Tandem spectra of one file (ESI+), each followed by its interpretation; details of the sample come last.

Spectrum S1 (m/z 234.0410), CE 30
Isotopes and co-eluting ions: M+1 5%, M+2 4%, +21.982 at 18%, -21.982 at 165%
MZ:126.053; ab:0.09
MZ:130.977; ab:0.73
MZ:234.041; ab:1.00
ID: Best ion formula, uncertain: C6H13NNaO5S+. Observed at 457 s.
Ranked candidates for C6H13NO5S [M+Na]+: C[N+](C)(CCS(=O)(=O)O)CC(=O)[O-] (in silico) (0.15); other (0.85)
Peaks: 234.041 precursor; 130.977 C2H4NaO3S+; 126.053 C4H9NNaO2+

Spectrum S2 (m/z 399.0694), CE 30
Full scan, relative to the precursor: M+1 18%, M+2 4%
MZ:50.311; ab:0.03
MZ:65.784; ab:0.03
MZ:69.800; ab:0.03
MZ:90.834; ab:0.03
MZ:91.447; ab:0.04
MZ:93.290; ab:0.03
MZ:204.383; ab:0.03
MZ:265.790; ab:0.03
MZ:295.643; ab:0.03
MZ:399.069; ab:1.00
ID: Composition C15H20KO10+; not identified further. This ion alone may not settle the call. Observed at 453 s.

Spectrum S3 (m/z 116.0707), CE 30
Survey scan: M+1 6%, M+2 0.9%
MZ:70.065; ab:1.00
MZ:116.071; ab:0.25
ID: Likely Proline, O=C(O)C1CCCN1 (C5H9NO2, [M+H]+). This scan alone may not settle the call. Observed at 460 s.
Ranked candidates for C5H9NO2 [M+H]+: Proline, O=C(O)C1CCCN1 (0.83); other (0.17)
Peaks: 116.071 precursor; 70.065 C4H8N+ pyrrolinium (proline/pyrrolidine immonium)

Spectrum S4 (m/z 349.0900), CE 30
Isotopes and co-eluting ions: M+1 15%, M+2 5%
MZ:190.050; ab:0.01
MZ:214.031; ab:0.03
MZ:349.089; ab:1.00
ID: Ion C12H22KO9+, likely [M+K]+ of C12H22O9; structure open. This ion alone may not settle the call. Observed at 453 s.

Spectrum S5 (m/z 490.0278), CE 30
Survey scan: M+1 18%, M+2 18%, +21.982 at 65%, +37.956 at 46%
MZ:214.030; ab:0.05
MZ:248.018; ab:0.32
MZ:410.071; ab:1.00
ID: Best ion formula, uncertain: C13H25KNO10S3+. Observed at 452 s.
Ranked candidates for C13H25NO10S3 [M+K]+: (Methylsulfinyl)pentyl glucosinolate, C[S+]([O-])CCCCCC(=NOS(=O)(=O)O)SC1OC(CO)C(O)C(O)C1O (0.30); other (0.70)
Peaks: 410.071 C13H25KNO7S2+; 214.030 C7H13KNO2S+

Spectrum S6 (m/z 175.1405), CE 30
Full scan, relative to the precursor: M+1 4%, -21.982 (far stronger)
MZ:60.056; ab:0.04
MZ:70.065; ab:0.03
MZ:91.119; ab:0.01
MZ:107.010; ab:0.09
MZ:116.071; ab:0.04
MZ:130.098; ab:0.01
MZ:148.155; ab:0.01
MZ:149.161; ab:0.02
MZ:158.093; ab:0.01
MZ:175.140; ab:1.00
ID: No confident match or formula. Observed at 460 s.

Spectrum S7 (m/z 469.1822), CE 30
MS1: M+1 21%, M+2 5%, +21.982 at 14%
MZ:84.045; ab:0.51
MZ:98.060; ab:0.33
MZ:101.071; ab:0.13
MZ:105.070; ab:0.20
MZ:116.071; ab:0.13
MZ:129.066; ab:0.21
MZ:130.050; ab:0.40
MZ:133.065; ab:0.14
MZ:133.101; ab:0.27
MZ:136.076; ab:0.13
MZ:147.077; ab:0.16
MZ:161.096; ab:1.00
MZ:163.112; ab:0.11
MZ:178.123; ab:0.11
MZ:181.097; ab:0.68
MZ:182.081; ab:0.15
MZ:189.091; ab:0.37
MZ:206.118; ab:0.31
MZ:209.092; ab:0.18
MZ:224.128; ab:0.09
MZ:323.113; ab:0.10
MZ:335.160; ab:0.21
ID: Ion C21H29N2O10+, likely [M+H]+ of C21H28N2O10; structure open. Observed at 462 s.
Peaks: 335.160 C17H23N2O5+; 323.113 C16H19O7+; 224.128 C12H18NO3+; 209.092 C10H13N2O3+; 206.118 C12H16NO2+; 189.091 C12H13O2+; 182.081 C9H12NO3+; 181.097 C9H13N2O2+; 178.123 C11H16NO+; 163.112 C11H15O+; 161.096 C11H13O+; 147.077 C5H11N2O3+; 136.076 C8H10NO+; 133.101 C10H13+; 133.065 C9H9O+; 130.050 C5H8NO3+; 129.066 C5H9N2O2+; 116.071 C5H10NO2+; 105.070 C8H9+; 101.071 C4H9N2O+; 98.060 C5H8NO+; 84.045 C4H6NO+

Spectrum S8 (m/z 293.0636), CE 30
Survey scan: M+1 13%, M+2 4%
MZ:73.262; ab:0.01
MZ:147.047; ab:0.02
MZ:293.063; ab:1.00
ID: Composition C9H18KO8+; not identified further. This ion alone may not settle the call. Observed at 461 s.

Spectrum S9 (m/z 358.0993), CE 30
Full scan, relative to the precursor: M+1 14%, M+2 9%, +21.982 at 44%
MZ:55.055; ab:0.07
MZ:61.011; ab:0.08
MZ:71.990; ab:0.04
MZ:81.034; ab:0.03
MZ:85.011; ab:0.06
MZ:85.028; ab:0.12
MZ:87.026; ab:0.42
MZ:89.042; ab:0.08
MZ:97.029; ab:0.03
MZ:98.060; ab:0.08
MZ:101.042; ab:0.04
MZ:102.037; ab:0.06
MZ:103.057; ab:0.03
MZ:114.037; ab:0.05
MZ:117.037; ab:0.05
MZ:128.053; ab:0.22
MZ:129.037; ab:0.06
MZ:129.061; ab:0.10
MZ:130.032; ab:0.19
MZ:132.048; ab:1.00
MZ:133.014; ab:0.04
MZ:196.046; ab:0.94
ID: [M+H]+ of C12H23NO7S2; a weak lead is CS(=O)CCCCC(=NO)SC1OC(CO)C(O)C(O)C1O or something close to it. Class: Organooxygen compounds. Observed at 458 s.
Ranked candidates for C12H23NO7S2 [M+H]+: CS(=O)CCCCC(=NO)SC1OC(CO)C(O)C(O)C1O (0.40); other (0.60)
Peaks: 196.046 C6H14NO2S2+; 132.048 C5H10NOS+; 130.032 C5H8NOS+; 129.037 C6H9OS+; 128.053 C6H10NS+; 117.037 C5H9OS+; 114.037 C5H8NS+; 102.037 C4H8NS+; 98.060 C5H8NO+; 89.042 C4H9S+; 87.026 C4H7S+; 85.028 C4H5O2+; 85.011 C4H5S+; 61.011 C2H5S+; 55.055 C4H7+

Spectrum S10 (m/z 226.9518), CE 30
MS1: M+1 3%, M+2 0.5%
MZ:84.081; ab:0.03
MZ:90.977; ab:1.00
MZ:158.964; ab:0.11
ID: Likely inorganic or metal-containing ion. Observed at 455 s.

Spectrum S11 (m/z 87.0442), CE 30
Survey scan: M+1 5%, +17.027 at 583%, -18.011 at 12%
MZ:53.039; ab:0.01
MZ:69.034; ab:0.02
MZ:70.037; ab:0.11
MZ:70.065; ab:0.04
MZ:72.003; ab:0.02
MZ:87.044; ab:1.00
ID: Losses from the precursor: H2O to 69.034. By mass alone: 69.034 C4H5O+. Observed at 460 s.

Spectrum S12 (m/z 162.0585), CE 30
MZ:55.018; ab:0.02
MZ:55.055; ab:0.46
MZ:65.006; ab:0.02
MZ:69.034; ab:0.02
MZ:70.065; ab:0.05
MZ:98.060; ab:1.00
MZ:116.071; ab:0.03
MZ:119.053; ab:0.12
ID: Ion C6H12NO2S+, likely [M+H]+ of C6H11NO2S; structure open. The spectrum may be mixed. Observed at 457 s.
Ranked candidates for C6H11NO2S [M+H]+: C[S+]([O-])CCCCN=C=O (in silico) (0.19); other (0.81)
Peaks: 119.053 C5H11OS+; 98.060 C5H8NO+; 70.065 C4H8N+; 55.055 C4H7+

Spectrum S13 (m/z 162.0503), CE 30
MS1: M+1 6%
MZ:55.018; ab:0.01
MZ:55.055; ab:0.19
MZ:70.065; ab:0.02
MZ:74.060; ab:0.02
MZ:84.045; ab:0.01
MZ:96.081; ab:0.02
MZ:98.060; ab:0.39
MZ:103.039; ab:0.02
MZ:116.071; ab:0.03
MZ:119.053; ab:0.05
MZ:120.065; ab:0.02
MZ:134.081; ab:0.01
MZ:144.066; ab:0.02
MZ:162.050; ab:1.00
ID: No confident match or formula. Observed at 455 s.

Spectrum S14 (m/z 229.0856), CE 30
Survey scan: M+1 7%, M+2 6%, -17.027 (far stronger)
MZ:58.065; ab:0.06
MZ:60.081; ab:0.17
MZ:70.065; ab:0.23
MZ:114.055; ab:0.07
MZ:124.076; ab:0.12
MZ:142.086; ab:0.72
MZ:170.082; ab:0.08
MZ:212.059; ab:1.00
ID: Losses from the precursor: NH3 to 212.059. By mass alone: 124.076 C7H10NO+, 70.065 C4H8N+, 60.081 C3H10N+, 58.065 C3H8N+. Possible markers: 70.065 (proline immonium). Observed at 457 s.

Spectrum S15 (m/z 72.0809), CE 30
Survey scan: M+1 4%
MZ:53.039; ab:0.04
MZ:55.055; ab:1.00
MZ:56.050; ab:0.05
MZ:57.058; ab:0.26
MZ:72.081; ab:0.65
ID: Composition C4H10N+; not identified further. Possibly formed in the source. Observed at 455 s.
Peaks: 72.081 precursor; 56.050 C3H6N+; 55.055 C4H7+

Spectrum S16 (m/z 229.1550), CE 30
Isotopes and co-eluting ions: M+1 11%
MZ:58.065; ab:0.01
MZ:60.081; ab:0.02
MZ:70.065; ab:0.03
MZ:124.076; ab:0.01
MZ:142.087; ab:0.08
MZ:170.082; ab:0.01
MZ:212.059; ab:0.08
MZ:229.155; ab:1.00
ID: Best ion formula, uncertain: C11H21N2O3+. Observed at 459 s.
Ranked candidates for C11H20N2O3 [M]+: Tmap, CC(C(=O)N1CCCC1C(=O)[O-])[N+](C)(C)C (0.10); other (0.90)
Peaks: 229.155 precursor; 170.082 C8H12NO3+; 142.087 C7H12NO2+; 124.076 C7H10NO+; 70.065 C4H8N+; 60.081 C3H10N+; 58.065 C3H8N+

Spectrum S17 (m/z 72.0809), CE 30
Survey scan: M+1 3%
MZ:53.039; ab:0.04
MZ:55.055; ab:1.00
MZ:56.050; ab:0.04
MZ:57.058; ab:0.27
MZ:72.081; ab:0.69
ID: Composition C4H10N+; not identified further. Observed at 459 s.
Peaks: 72.081 precursor; 56.050 C3H6N+; 55.055 C4H7+

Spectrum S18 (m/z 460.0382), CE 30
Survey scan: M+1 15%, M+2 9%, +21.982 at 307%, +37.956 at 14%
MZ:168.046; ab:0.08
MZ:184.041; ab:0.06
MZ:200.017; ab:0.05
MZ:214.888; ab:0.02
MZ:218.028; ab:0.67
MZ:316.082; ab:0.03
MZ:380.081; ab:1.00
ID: Likely Glucoraphanin, C[S+]([O-])CCCCC(=NOS(=O)(=O)O)SC1OC(CO)C(O)C(O)C1O (C12H23NO10S3, [M+Na]+). Observed at 458 s.
Ranked candidates for C12H23NO10S3 [M+Na]+: Glucoraphanin, C[S+]([O-])CCCCC(=NOS(=O)(=O)O)SC1OC(CO)C(O)C(O)C1O (0.82); other (0.18)
Peaks: 380.081 C12H23NNaO7S2+; 184.041 C6H11NNaO2S+

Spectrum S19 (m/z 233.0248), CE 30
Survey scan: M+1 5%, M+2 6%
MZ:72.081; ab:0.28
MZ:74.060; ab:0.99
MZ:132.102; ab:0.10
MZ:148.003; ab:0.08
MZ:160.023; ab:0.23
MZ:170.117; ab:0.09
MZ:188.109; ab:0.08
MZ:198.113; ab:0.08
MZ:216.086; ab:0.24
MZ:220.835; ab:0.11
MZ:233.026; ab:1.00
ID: By mass alone: 74.060 C3H8NO+. Observed at 452 s.

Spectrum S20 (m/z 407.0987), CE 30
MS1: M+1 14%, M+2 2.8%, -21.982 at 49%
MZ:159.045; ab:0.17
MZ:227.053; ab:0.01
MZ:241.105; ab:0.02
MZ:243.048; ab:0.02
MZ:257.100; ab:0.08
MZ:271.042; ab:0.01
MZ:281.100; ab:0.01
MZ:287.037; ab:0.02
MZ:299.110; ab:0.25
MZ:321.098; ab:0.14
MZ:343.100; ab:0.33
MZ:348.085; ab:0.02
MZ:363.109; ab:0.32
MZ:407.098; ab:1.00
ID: Ion C14H24NaO10S+, likely [M+Na]+ of C14H24O10S; structure open. Observed at 462 s.
Peaks: 407.098 precursor; 363.109 C13H24NaO8S+; 343.100 C13H20NaO9+; 321.098 C11H22NaO7S+; 299.110 C12H20NaO7+; 287.037 C9H12NaO9+; 257.100 C10H18NaO6+; 243.048 C8H12NaO7+; 241.105 C10H18NaO5+

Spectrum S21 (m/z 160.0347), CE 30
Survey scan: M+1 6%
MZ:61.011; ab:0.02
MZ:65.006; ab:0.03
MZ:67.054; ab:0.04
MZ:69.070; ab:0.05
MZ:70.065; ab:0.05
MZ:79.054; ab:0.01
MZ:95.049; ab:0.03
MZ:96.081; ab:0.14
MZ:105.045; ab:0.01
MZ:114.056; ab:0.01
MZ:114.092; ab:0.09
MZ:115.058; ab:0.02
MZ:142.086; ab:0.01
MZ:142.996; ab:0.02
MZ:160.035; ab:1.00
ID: No annotation. Observed at 455 s.

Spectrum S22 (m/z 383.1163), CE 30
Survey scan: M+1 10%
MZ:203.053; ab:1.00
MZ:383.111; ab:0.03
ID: Best ion formula, uncertain: C12H24NaO12+. This scan alone may not settle the call. Observed at 460 s.
Peaks: 203.053 C6H12NaO6+

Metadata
Sample origin: Arabidopsis thaliana
Acquired on: Thermo Q Exactive HF hybrid Orbitrap
Material: plant tissue
Method: HILIC amide, positive mode
Title: Arabidopsis Nit1 knockout metabolomics
Repository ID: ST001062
